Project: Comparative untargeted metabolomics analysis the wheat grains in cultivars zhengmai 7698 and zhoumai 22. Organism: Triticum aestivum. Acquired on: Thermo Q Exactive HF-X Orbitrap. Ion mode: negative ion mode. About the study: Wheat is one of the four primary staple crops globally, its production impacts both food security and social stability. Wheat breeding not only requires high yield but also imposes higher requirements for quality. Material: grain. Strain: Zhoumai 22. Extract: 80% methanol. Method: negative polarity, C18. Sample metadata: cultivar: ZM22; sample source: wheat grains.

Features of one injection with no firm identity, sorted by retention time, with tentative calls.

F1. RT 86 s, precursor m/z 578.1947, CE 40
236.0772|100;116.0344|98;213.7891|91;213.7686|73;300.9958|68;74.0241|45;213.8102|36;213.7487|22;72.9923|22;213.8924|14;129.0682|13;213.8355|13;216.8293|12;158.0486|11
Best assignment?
Not annotated.

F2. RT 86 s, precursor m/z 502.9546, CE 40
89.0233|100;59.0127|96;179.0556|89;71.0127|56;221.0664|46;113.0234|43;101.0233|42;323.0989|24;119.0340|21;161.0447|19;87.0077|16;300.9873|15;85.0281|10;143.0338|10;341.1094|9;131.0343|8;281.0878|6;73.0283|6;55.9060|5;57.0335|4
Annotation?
Unassigned. The spectrum may be mixed.

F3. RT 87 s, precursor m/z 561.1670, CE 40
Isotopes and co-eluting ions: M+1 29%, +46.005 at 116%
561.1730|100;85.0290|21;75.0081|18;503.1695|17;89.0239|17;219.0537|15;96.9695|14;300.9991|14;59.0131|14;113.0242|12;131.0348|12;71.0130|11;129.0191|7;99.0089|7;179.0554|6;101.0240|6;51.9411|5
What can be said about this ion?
Unknown.

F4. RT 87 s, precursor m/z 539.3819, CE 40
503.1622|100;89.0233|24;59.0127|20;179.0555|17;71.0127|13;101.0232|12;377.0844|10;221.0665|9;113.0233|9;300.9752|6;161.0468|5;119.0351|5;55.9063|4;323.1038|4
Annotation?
Not annotated.

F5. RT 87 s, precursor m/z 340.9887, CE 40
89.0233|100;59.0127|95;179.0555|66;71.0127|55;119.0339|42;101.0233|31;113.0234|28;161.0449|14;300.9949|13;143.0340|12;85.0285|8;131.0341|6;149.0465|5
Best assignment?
No confident match or formula. The spectrum may be mixed.

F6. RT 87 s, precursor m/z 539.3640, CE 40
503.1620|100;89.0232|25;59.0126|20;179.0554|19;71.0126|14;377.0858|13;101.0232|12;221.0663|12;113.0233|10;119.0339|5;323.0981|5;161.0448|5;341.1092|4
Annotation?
Unknown. The spectrum may be mixed.

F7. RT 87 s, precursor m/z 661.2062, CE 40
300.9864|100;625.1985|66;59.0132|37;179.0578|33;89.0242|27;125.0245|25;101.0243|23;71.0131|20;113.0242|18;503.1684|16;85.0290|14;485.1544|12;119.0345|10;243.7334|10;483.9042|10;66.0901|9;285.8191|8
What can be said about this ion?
No annotation. The spectrum may be mixed.

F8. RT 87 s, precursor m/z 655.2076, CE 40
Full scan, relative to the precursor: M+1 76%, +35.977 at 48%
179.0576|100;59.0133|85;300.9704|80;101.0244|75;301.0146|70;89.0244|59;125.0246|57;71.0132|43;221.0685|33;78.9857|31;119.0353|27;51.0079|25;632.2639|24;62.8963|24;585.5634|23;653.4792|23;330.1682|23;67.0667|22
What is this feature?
Not annotated.
